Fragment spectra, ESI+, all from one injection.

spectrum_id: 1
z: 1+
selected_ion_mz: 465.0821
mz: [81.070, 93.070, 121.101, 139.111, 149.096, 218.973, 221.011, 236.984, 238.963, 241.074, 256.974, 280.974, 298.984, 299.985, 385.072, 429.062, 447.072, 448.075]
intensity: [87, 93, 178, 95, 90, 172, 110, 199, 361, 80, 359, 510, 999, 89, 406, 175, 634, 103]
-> Precursor loses H2O to 447.072, 2 H2O to 429.062. By mass alone: 149.096 C10H13O+, 139.111 C9H15O+, 93.070 C7H9+, 81.070 C6H9+. Formula candidates: C15H22N4O9PS+ 0.33. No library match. Retention 107 s.

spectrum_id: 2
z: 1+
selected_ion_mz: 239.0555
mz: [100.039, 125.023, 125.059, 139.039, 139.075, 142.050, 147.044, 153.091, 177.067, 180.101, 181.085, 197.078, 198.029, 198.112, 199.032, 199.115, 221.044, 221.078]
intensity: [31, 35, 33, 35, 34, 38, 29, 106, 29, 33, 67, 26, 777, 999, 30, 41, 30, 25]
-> Tentative composition C11H11O6+. This spectrum alone may not be enough to confirm it. Some main peaks are unassigned, so the spectrum may be mixed. Retention 107 s.

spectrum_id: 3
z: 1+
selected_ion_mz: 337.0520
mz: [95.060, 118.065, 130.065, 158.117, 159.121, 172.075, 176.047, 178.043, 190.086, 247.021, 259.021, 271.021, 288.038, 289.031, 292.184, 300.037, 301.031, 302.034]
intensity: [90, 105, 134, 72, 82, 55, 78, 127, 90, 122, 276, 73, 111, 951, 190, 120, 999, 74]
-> Reads as metal adduct ion. Retention 108 s.

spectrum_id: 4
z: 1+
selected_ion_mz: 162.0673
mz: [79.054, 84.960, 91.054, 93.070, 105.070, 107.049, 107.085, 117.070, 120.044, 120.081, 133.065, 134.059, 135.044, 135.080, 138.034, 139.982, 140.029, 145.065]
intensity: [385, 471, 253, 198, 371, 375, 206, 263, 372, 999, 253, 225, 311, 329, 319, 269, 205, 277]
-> Tentative composition C7H13ClNO+. Possibly formed in the source. Retention 110 s.

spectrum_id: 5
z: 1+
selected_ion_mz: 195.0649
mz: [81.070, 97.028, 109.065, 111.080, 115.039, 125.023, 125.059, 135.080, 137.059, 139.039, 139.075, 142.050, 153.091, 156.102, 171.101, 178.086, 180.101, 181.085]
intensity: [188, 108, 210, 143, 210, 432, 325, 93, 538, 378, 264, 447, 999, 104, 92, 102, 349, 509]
ann: ["C6H9+ (C4H2O4 lost)", "C5H5O2+ (C5H6O2 lost)", "C7H9O+ (C3H2O3 lost)", "C7H11O+ (C3O3 lost)", "C5H7O3+ (C5H4O lost)", "C6H5O3+ (C4H6O lost)", "C7H9O2+ (C3H2O2 lost)", null, "C8H9O2+ (C2H2O2 lost)", "C7H7O3+ (C3H4O lost)", "C8H11O2+ (C2O2 lost)", null, null, null, null, null, null, null]
-> C10H11O4+; most likely C10H10O4 as [M+H]+. No structure assigned. Retention 110 s.

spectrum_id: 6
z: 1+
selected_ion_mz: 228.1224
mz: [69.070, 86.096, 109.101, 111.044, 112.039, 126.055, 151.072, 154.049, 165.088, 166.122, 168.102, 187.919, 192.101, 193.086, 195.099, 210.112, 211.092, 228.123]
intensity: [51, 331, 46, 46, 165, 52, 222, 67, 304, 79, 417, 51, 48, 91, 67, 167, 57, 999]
ann: ["C5H9+ (C6H9NO4 lost)", "C5H12N+ (C6H6O4 lost)", "C8H13+ (C3H5NO4 lost)", "C6H7O2+ (C5H11NO2 lost)", "C5H6NO2+ (C6H12O2 lost)", "C6H8NO2+ (C5H10O2 lost)", null, "C7H8NO3+ (C4H10O lost)", null, "C10H16NO+ (CH2O3 lost)", "C9H14NO2+ (C2H4O2 lost)", null, "C11H14NO2+ (2 H2O lost)", "C11H13O3+ (H2O + NH3 lost)", null, "C11H16NO3+ (H2O lost)", null, "C11H18NO4+ (precursor)"]
-> C11H18NO4+; most likely C11H17NO4 as [M+H]+. No structure assigned. A better scan would help confirm this. Retention 110 s.

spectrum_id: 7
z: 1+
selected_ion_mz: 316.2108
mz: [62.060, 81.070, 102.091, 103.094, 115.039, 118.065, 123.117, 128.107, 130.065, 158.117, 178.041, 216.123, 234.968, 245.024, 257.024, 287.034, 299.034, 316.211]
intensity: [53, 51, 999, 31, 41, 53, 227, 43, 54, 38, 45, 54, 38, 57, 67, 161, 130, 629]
ann: ["C2H8NO+", "C6H9+", "C5H12NO+", null, "C5H7O3+", "C8H8N+ (C8H22O5 lost)", "C9H15+ (C7H15NO5 lost)", "C7H14NO+ (C9H16O4 lost)", "C9H8N+ (C7H22O5 lost)", null, null, "C10H18NO4+ (C6H12O lost)", null, null, null, null, null, "C16H30NO5+ (precursor)"]
-> Tentatively COC(=O)CCC(=O)OCCN1C(C)(C)CC(O)CC1(C)C or a related isomer (C16H29NO5, [M+H]+). Retention 111 s.
Candidates for C16H29NO5 [M+H]+, with the chance of each: 0.12 COC(=O)CCC(=O)OCCN1C(C)(C)CC(O)CC1(C)C | 0.03 C=C(CC(=O)OC)OOCCN1C(C)(C)CC(O)CC1(C)C | 0.85 something else

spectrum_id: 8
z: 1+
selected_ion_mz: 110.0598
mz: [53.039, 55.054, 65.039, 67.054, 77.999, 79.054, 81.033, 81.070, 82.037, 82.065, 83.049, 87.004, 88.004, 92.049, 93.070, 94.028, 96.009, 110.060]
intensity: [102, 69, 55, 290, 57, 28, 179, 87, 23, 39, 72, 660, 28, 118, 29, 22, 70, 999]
ann: ["C4H5+ (C2H3NO lost)", "C4H7+ (C2HNO lost)", "C5H5+ (CH3NO lost)", "C5H7+ (HNCO lost)", null, null, "C5H5O+ (CH3N lost)", null, null, "C5H8N+ (CO lost)", "C5H7O+ (HCN lost)", null, null, "C6H6N+ (H2O lost)", null, null, null, "C6H8NO+ (precursor)"]
-> C6H8NO+; most likely C6H7NO as [M+H]+. No structure assigned. Retention 111 s.

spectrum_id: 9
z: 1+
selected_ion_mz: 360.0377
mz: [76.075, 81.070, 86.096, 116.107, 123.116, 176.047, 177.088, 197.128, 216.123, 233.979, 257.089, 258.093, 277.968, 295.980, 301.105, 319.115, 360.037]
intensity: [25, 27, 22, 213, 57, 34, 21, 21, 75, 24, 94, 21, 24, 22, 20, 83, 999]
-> By mass alone: 123.116 C9H15+, 116.107 C6H14NO+, 86.096 C5H12N+, 81.070 C6H9+, 76.075 C3H10NO+. No confident formula. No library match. Retention 112 s.

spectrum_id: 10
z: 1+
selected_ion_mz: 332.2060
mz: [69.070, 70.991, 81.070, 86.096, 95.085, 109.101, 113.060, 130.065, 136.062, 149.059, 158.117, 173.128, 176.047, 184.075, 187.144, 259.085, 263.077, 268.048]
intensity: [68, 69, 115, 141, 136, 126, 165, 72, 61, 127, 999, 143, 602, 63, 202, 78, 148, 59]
ann: ["C5H9+", null, "C6H9+", "C5H12N+", "C7H11+", "C8H13+", "C6H9O2+", "C9H8N+", null, "C9H9O2+ (C7H21NO4 lost)", "C8H16NO2+ (C8H14O4 lost)", null, "C10H8O3+•", null, null, null, null, null]
-> Tentative composition C16H30NO6+. A better scan would help confirm this. Retention 114 s.

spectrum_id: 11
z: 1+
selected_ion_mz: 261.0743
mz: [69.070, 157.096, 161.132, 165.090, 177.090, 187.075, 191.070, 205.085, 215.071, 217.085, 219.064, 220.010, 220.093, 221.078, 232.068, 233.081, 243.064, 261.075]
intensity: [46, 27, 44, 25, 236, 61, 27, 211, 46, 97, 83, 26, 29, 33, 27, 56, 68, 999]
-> Precursor loses H2O to 243.064, C2H2O to 219.064, CO2 to 217.085, C2H2O3 to 187.075. By mass alone: 69.070 C5H9+. No confident formula. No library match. Retention 114 s.

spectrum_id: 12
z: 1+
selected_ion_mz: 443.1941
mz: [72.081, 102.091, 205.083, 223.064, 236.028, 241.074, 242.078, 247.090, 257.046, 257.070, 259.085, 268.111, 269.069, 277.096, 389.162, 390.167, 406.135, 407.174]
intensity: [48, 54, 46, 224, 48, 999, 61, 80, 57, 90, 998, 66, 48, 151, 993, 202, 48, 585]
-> Precursor loses 2 H2O to 407.174, 3 H2O to 389.162. By mass alone: 102.091 C5H12NO+. No confident formula. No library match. Retention 115 s.

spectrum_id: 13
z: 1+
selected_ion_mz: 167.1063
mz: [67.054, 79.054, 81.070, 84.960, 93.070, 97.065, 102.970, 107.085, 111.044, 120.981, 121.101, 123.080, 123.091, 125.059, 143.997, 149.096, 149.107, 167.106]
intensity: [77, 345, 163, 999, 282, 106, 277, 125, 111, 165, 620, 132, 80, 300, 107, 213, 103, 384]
ann: ["C5H7+ (C5H8O2 lost)", "C6H7+ (C4H8O2 lost)", "C6H9+ (C4H6O2 lost)", null, "C7H9+ (C3H6O2 lost)", "C6H9O+ (C4H6O lost)", null, "C8H11+ (C2H4O2 lost)", "C6H7O2+ (C4H8 lost)", null, null, "C8H11O+ (C2H4O lost)", null, "C7H9O2+ (C3H6 lost)", null, "C10H13O+ (H2O lost)", null, "C10H15O2+ (precursor)"]
-> C10H15O2+; most likely C10H14O2 as [M+H]+. No structure assigned. Retention 116 s.
Candidates for C10H14O2 [M+H]+, with the chance of each: 0.10 Perillic acid, C=C(C)C1CC=C(C(=O)O)CC1 | 0.06 myrtenic acid, CC1(C)C2CC=C(C(=O)O)C1C2 | 0.84 something else

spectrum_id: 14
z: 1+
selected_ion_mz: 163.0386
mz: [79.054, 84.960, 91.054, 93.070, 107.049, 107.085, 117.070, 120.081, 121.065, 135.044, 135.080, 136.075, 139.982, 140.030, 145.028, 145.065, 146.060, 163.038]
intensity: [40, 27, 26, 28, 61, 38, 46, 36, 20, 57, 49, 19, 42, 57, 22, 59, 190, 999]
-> Precursor loses H2O to 145.028, CO to 135.044. By mass alone: 107.049 C7H7O+, 91.054 C7H7+. No confident formula. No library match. Retention 117 s.

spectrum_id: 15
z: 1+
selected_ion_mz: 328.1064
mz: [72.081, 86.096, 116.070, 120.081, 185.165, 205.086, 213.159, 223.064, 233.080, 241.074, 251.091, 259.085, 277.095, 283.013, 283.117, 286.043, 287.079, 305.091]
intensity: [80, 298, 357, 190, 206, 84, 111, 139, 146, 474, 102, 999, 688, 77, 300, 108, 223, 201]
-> By mass alone: 120.081 C8H10N+, 116.070 C5H10NO2+, 86.096 C5H12N+, 72.081 C4H10N+. Commonly read as 120.081 (phenylalanine immonium), 86.096 (leucine or isoleucine immonium), though other structures fit. No confident formula. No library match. Retention 117 s.

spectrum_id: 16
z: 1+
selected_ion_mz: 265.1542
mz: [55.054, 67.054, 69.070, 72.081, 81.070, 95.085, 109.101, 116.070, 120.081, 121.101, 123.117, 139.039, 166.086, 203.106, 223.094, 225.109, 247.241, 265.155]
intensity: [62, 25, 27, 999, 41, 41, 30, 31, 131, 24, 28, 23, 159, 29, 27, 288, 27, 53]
ann: ["C4H7+", null, null, "C4H10N+ (C10H11NO3 lost)", "C6H9+ (C8H12N2O3 lost)", "C7H11+ (C7H10N2O3 lost)", null, null, "C8H10N+ (C6H11NO3 lost)", null, null, null, "C9H12NO2+ (C5H9NO lost)", null, null, null, null, "C14H21N2O3+ (precursor)"]
-> Tentatively Valylphenylalanine, CC(C)C(N)C(=O)NC(Cc1ccccc1)C(=O)O or a related isomer (C14H20N2O3, [M+H]+). Retention 118 s.
Candidates for C14H20N2O3 [M+H]+, with the chance of each: 0.56 Valylphenylalanine, CC(C)C(N)C(=O)NC(Cc1ccccc1)C(=O)O | 0.44 something else

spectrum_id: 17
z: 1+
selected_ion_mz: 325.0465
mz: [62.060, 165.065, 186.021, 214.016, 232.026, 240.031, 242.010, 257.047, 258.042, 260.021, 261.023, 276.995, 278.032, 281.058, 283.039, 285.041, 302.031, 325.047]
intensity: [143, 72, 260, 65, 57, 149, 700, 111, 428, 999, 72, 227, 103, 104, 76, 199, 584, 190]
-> Precursor loses CO2 to 281.058. By mass alone: 62.060 C2H8NO+. No confident formula. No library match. Retention 122 s.

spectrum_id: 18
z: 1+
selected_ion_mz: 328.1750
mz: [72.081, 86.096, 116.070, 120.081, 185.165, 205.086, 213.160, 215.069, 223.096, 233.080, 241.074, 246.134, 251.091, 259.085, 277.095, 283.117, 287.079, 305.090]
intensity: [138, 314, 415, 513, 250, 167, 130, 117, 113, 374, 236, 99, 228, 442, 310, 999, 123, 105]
ann: [null, null, null, null, null, null, null, "C13H11O3+ (C3H15NO3 lost)", "C12H15O4+ (C4H11NO2 lost)", "C13H13O4+ (C3H13NO2 lost)", null, "C11H20NO5+ (C5H6O lost)", "C13H15O5+ (C3H11NO lost)", null, null, "C14H19O6+ (C2H7N lost)", null, null]
-> Tentative composition C16H26NO6+. A better scan would help confirm this. Retention 122 s.

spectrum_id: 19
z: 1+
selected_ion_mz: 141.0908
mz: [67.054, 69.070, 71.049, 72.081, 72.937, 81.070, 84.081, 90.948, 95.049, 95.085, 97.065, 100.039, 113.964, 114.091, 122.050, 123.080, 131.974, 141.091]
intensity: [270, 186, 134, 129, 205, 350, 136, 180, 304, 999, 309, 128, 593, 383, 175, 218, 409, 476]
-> Precursor loses H2O to 123.080, CH2O2 to 95.085, C2H6O to 95.049, C2H4O2 to 81.070. By mass alone: 123.080 C8H11O+, 97.065 C6H9O+, 95.085 C7H11+, 95.049 C6H7O+, 84.081 C5H10N+, 81.070 C6H9+, 72.081 C4H10N+, 71.049 C4H7O+, 69.070 C5H9+, 67.054 C5H7+. No confident formula. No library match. Retention 122 s.

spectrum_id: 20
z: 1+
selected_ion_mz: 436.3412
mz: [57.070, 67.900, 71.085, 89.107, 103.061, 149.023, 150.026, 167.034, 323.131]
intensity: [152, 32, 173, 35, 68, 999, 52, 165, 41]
ann: ["C4H9+", null, "C5H11+", null, null, "C8H5O3+", null, "C8H7O4+", null]
-> C26H46NO4+; most likely C26H42O4 as [M+NH4]+. No structure assigned. Likely class: Benzene and substituted derivatives. Retention 123 s.
Candidates for C26H42O4 [M+NH4]+, with the chance of each: 0.11 Dinonyl phthalate, CCCCCCCCCOC(=O)c1ccccc1C(=O)OCCCCCCCCC | 0.05 Octyl decyl phthalate, CCCCCCCCCCOC(=O)c1ccccc1C(=O)OCCCCCCCC | 0.04 1-O-heptyl 2-O-undecyl benzene-1,2-dicarboxylate, CCCCCCCCCCCOC(=O)c1ccccc1C(=O)OCCCCCCC | 0.03 bis(2-ethylheptyl) benzene-1,2-dicarboxylate, CCCCCC(CC)COC(=O)c1ccccc1C(=O)OCC(CC)CCCCC | 0.77 something else

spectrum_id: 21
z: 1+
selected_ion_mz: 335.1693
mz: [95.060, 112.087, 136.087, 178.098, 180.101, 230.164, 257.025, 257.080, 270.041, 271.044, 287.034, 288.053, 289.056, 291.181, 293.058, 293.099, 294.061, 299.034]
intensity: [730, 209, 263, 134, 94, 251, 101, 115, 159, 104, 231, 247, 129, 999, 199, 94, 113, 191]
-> By mass alone: 136.087 C7H10N3+, 112.087 C5H10N3+, 95.060 C5H7N2+. No confident formula. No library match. Retention 123 s.

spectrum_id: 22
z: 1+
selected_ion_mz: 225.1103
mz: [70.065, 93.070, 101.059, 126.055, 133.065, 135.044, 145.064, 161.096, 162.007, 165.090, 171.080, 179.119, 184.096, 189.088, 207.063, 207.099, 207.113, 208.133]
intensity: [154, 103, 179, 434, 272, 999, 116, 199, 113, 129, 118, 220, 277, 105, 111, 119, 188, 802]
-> Precursor loses H2O to 207.099, C2H4O2 to 165.090, CH2O2 + H2O to 161.096. By mass alone: 101.059 C5H9O2+, 93.070 C7H9+, 70.065 C4H8N+. Commonly read as 70.065 (proline immonium), though other structures fit. No confident formula. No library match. Retention 124 s.

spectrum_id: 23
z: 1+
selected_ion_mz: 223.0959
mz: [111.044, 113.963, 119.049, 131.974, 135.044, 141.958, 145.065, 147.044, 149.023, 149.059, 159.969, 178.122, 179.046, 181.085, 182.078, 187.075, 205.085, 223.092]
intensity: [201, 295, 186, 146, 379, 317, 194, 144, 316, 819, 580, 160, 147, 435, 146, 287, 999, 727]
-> Precursor loses H2O to 205.085, 2 H2O to 187.075, C2H2O to 181.085. By mass alone: 111.044 C6H7O2+. No confident formula. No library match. Retention 124 s.

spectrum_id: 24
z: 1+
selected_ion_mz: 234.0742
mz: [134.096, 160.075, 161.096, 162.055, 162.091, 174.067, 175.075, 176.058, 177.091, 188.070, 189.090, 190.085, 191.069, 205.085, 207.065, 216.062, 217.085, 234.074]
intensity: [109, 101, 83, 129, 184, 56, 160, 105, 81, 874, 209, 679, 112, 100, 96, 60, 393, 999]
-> Tentative composition C10H13NNaO4+. This ion alone may not settle the call. Retention 125 s.

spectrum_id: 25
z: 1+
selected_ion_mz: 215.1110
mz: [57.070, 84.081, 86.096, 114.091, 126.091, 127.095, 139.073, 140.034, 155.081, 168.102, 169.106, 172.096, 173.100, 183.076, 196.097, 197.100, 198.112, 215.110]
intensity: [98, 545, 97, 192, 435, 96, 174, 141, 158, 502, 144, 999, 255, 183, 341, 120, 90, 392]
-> Tentative composition C10H16NO4+. The selected precursor is its M+1 isotope peak. Retention 126 s.

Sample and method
Organism or sample type: Alternaria
Instrument: Q Exactive
Study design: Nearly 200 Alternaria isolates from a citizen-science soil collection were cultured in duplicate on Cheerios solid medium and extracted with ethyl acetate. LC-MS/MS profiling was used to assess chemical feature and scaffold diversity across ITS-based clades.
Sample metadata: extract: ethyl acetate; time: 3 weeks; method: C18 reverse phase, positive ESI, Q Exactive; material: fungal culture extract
Study: Chemical and Genetic Fungal Diversity
